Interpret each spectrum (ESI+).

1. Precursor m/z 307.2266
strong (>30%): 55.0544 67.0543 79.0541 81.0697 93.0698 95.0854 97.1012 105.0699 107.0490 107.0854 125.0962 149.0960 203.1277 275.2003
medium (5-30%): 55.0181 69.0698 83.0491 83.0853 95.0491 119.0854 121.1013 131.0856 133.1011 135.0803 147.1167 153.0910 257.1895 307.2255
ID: A weak lead: FA 18:4;O methyl ester, C19H30O3, [M+H]+. (p = 0.51). Retention time: 7.9 min.
Peaks:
m/z 55.0181 C3H3O+
m/z 55.0544 C4H7+
m/z 67.0543 C5H7+
m/z 69.0698 C5H9+
m/z 79.0541 C6H7+
m/z 81.0697 C6H9+
m/z 83.0491 C5H7O+
m/z 83.0853 C6H11+
m/z 93.0698 C7H9+
m/z 95.0491 C6H7O+
m/z 95.0854 C7H11+
m/z 97.1012 C7H13+
m/z 105.0699 C8H9+
m/z 107.0490 C7H7O+
m/z 107.0854 C8H11+
m/z 119.0854 C9H11+
m/z 121.1013 C9H13+
m/z 125.0962 C8H13O+
m/z 131.0856 C10H11+
m/z 133.1011 C10H13+
m/z 135.0803 C9H11O+
m/z 147.1167 C11H15+
m/z 149.0960 C10H13O+
m/z 153.0910 C9H13O2+
m/z 257.1895 C18H25O+ loss of CH6O2
m/z 275.2003 C18H27O2+ loss of CH4O
m/z 307.2255 C19H31O3+ precursor

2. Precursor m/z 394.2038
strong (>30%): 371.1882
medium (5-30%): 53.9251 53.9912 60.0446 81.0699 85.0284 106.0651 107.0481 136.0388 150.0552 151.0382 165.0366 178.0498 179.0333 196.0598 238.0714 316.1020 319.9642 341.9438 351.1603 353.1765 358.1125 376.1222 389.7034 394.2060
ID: By mass alone: 106.0651 C7H8N+, 85.0284 C4H5O2+, 81.0699 C6H9+, 60.0446 C2H6NO+. Retention time: 8.0 min.

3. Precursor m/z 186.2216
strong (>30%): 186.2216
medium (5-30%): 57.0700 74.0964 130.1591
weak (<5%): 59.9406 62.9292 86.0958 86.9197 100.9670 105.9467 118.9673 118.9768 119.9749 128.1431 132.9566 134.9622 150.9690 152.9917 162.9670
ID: Composition C12H28N+; not identified further. This scan alone may not settle the call. (p = 0.98). Retention time: 8.0 min.
Peaks:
m/z 57.0700 C4H9+
m/z 74.0964 C4H12N+
m/z 128.1431 C8H18N+ loss of C4H10
m/z 130.1591 C8H20N+ loss of C4H8
m/z 186.2216 C12H28N+ precursor

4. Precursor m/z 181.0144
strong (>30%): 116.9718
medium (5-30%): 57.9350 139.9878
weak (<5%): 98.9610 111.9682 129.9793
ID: Reads as inorganic or metal-containing ion. (p = 0.80). Retention time: 8.1 min.

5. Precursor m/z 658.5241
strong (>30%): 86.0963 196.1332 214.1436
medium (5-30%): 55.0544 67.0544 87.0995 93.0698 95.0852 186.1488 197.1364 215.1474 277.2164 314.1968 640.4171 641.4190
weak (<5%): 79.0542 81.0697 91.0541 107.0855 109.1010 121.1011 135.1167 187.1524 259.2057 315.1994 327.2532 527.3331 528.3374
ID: Best ion formula, uncertain: C37H72NO8+. This scan alone may not settle the call. (p = 0.89). Retention time: 8.1 min.
Peaks:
m/z 55.0544 C4H7+
m/z 67.0544 C5H7+
m/z 81.0697 C6H9+
m/z 93.0698 C7H9+
m/z 95.0852 C7H11+
m/z 107.0855 C8H11+
m/z 121.1011 C9H13+
m/z 135.1167 C10H15+
m/z 186.1488 C10H20NO2+
m/z 196.1332 C11H18NO2+
m/z 214.1436 C11H20NO3+
m/z 277.2164 C18H29O2+
m/z 314.1968 C16H28NO5+
m/z 327.2532 C19H35O4+

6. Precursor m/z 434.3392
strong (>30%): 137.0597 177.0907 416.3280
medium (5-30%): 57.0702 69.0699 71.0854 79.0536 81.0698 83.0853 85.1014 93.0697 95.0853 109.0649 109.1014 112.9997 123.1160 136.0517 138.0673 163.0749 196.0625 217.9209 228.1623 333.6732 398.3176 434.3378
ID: Losses from the precursor: H2O to 416.3280, 2 H2O to 398.3176. Tentative formulas, best first: C25H44N3O3+ 0.53. The first would be C25H43N3O3 as [M+H]+. Assuming C25H44N3O3+: main product ions: 416.3280 C25H42N3O2+, 398.3176 C25H40N3O+, 177.0907 C11H13O2+, 163.0749 C10H11O2+, 137.0597 C8H9O2+, 123.1160 C9H15+, 109.1014 C8H13+, 109.0649 C7H9O+, 95.0853 C7H11+, 93.0697 C7H9+, 85.1014 C6H13+, 83.0853 C6H11+, 81.0698 C6H9+, 79.0536 C6H7+, 71.0854 C5H11+, 69.0699 C5H9+, 57.0702 C4H9+. Retention time: 8.1 min.

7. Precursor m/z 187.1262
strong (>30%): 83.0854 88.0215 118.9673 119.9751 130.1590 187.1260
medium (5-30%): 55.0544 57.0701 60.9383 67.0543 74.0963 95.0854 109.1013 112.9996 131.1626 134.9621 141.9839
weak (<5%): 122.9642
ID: Tentatively 3-cyclohexyl-1,1-dimethylthiourea, CN(C)C(=S)NC1CCCCC1 (C9H18N2S, [M+H]+). This scan alone may not settle the call. (p = 0.69). Retention time: 8.1 min.
Chance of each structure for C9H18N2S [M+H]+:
3-cyclohexyl-1,1-dimethylthiourea, CN(C)C(=S)NC1CCCCC1, p=69%
none of these, p=31%
Peaks:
m/z 55.0544 C4H7+
m/z 57.0701 C4H9+
m/z 67.0543 C5H7+
m/z 74.0963 C4H12N+
m/z 83.0854 C6H11+
m/z 88.0215 C3H6NS+ loss of C6H13N
m/z 95.0854 C7H11+ loss of C2H8N2S
m/z 109.1013 C8H13+ loss of CH6N2S
m/z 187.1260 C9H19N2S+ precursor

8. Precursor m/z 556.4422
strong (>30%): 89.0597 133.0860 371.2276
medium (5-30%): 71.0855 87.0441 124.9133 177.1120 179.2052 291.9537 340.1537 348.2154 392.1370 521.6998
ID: [M+NH4]+ of C28H58O9; probably Octaethylene glycol monododecyl ether, CCCCCCCCCCCCOCCOCCOCCOCCOCCOCCOCCOCCO or a near isomer. (p = 0.74). Retention time: 8.1 min.
Chance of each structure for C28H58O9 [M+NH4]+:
Octaethylene glycol monododecyl ether, CCCCCCCCCCCCOCCOCCOCCOCCOCCOCCOCCOCCO, p=74%
none of these, p=26%
Peaks:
m/z 71.0855 C5H11+
m/z 87.0441 C4H7O2+
m/z 89.0597 C4H9O2+
m/z 133.0860 C6H13O3+
m/z 177.1120 C8H17O4+
m/z 371.2276 C16H35O9+

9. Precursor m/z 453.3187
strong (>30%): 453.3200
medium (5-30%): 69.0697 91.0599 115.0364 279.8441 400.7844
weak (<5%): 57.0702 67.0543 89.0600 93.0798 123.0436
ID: Ion C24H46NaO6+, likely [M+Na]+ of C24H46O6; structure open. (p = 0.70). Retention time: 8.1 min.
Chance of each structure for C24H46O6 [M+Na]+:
Sorbitan stearate, CCCCCCCCCCCCCCCCCC(=O)OCC(O)C1OCC(O)C1O, p=29%
none of these, p=71%
Peaks:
m/z 57.0702 C4H9+
m/z 67.0543 C5H7+
m/z 69.0697 C5H9+
m/z 115.0364 C3H8NaO3+
m/z 123.0436 C7H7O2+
m/z 453.3200 C24H46NaO6+ precursor

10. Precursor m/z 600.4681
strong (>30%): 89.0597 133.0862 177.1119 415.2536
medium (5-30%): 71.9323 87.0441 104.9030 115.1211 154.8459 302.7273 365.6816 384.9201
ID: [M+NH4]+ of C30H62O10; probably Polidocanol, CCCCCCCCCCCCOCCOCCOCCOCCOCCOCCOCCOCCOCCO or a near isomer. (p = 0.84). Retention time: 8.1 min.
Chance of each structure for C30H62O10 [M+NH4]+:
Polidocanol, CCCCCCCCCCCCOCCOCCOCCOCCOCCOCCOCCOCCOCCO, p=84%
none of these, p=16%
Peaks:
m/z 87.0441 C4H7O2+
m/z 89.0597 C4H9O2+
m/z 133.0862 C6H13O3+
m/z 177.1119 C8H17O4+
m/z 415.2536 C18H39O10+

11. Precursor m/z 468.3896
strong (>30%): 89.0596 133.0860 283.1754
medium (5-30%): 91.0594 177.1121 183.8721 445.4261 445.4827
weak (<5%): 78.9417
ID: Ion C24H54NO7+, likely [M+NH4]+ of C24H50O7; structure open. (p = 0.88). Retention time: 8.1 min.
Chance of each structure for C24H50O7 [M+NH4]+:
Hexaethylene glycol monododecyl ether, CCCCCCCCCCCCOCCOCCOCCOCCOCCOCCO, p=15%
CCCCCCCCCCC(C)OCCOCCOCCOCCOCCOCCO (in silico), p=5%
CCCCCCCC(CCCC)OCCOCCOCCOCCOCCOCCO, p=4%
none of these, p=76%
Peaks:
m/z 283.1754 C12H27O7+

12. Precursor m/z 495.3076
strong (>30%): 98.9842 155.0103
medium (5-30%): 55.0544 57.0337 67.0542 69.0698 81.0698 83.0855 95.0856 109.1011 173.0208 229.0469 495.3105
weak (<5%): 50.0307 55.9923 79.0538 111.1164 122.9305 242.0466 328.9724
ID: Ion C24H48O8P+, likely [M+H]+ of C24H47O8P; structure open. (p = 0.99). Retention time: 8.2 min.
Peaks:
m/z 55.0544 C4H7+
m/z 57.0337 C3H5O+
m/z 67.0542 C5H7+
m/z 69.0698 C5H9+
m/z 79.0538 C6H7+
m/z 81.0698 C6H9+
m/z 83.0855 C6H11+
m/z 95.0856 C7H11+
m/z 98.9842 H4O4P+
m/z 109.1011 C8H13+
m/z 111.1164 C8H15+
m/z 155.0103 C3H8O5P+
m/z 173.0208 C3H10O6P+
m/z 229.0469 C6H14O7P+
m/z 495.3105 C24H48O8P+ precursor

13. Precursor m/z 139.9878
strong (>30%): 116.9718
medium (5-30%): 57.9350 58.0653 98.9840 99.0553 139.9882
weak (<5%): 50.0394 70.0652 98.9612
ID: Reads as inorganic or metal-containing ion. This scan alone may not settle the call. (p = 0.78). Retention time: 8.2 min.

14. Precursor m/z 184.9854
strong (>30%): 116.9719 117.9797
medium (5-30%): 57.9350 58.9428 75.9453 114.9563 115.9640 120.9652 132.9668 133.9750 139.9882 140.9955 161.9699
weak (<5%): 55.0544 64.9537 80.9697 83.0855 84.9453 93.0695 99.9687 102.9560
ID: Reads as inorganic or metal-containing ion. (p = 0.80). Retention time: 8.2 min.

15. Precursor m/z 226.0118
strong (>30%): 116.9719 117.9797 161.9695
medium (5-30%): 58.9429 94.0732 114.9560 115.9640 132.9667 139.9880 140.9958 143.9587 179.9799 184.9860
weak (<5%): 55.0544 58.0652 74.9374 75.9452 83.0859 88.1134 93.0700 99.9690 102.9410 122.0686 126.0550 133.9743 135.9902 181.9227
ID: Reads as inorganic or metal-containing ion. (p = 0.80). Retention time: 8.2 min.

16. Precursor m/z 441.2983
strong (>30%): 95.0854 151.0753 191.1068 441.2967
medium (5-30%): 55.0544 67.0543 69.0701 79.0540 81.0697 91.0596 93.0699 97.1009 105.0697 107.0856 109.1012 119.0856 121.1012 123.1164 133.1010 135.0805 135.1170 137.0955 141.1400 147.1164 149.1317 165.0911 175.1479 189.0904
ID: By mass alone: 165.0911 C10H13O2+, 147.1164 C11H15+, 135.1170 C10H15+, 135.0805 C9H11O+, 133.1010 C10H13+, 123.1164 C9H15+, 121.1012 C9H13+, 119.0856 C9H11+, 109.1012 C8H13+, 107.0856 C8H11+, 105.0697 C8H9+, 97.1009 C7H13+, 95.0854 C7H11+, 93.0699 C7H9+, 81.0697 C6H9+, 79.0540 C6H7+, 69.0701 C5H9+, 67.0543 C5H7+, 55.0544 C4H7+. Tentative formulas, best first: C28H41O4+ 0.40. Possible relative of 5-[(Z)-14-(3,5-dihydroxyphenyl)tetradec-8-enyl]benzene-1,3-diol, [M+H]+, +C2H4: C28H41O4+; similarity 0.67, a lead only. Retention time: 8.3 min.

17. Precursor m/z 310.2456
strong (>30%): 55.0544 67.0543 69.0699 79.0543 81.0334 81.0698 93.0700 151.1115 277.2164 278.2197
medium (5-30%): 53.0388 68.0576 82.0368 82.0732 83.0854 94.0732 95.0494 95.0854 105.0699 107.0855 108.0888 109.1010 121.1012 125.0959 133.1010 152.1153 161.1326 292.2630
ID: Composition C19H33O3+; not identified further. The selected precursor is its M+1 isotope peak. (p = 0.92). Retention time: 8.3 min.

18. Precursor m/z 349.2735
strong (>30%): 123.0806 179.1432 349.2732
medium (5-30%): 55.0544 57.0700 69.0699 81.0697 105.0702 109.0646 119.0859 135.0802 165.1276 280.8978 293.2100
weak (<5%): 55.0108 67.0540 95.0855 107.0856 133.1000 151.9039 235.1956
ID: [M+H]+ of C22H36O3; a weak lead is 12,15-Epoxy-13,14-dimethyleicosa-10,12,14-trienoic acid, CCCCCc1oc(C=CCCCCCCCCC(=O)O)c(C)c1C or something close to it. (p = 0.53). Retention time: 8.3 min.
Chance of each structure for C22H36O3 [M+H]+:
12,15-Epoxy-13,14-dimethyleicosa-10,12,14-trienoic acid, CCCCCc1oc(C=CCCCCCCCCC(=O)O)c(C)c1C, p=53%
none of these, p=47%
Peaks:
m/z 55.0544 C4H7+
m/z 57.0700 C4H9+
m/z 67.0540 C5H7+
m/z 69.0699 C5H9+
m/z 81.0697 C6H9+
m/z 95.0855 C7H11+
m/z 105.0702 C8H9+
m/z 107.0856 C8H11+
m/z 109.0646 C7H9O+
m/z 119.0859 C9H11+
m/z 123.0806 C8H11O+
m/z 135.0802 C9H11O+
m/z 165.1276 C11H17O+
m/z 179.1432 C12H19O+
m/z 293.2100 C18H29O3+ loss of C4H8
m/z 349.2732 C22H37O3+ precursor

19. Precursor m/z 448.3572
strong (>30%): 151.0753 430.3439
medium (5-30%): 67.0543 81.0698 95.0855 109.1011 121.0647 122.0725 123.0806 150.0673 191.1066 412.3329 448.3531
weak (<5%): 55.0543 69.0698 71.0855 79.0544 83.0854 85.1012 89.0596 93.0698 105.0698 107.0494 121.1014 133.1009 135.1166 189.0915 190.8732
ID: By mass alone: 123.0806 C8H11O+, 121.0647 C8H9O+, 109.1011 C8H13+, 95.0855 C7H11+, 81.0698 C6H9+, 67.0543 C5H7+. Retention time: 8.3 min.

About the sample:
Organism or sample type: Mus musculus
Acquired on: Q Exactive
Preparation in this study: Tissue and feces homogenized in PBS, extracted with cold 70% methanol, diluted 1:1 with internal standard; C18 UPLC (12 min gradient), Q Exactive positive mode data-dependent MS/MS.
Material: feces
Extract: 70% methanol
Genotype: heterozygous Baat knockout
Data set: BAAT knockout mouse metabolome
